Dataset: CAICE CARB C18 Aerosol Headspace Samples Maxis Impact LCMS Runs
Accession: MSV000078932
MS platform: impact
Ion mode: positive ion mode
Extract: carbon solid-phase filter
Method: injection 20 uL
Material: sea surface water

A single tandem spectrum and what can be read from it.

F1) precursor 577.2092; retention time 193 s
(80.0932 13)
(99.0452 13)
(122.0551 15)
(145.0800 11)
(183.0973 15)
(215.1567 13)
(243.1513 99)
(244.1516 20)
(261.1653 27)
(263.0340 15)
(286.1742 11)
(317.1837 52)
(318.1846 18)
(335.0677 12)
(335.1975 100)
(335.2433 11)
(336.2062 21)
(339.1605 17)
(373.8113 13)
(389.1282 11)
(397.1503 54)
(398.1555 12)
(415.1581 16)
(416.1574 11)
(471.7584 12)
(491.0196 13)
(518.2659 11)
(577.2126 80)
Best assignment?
Precursor loses C6H10O5 to 415.1581, C6H12O6 to 397.1503.
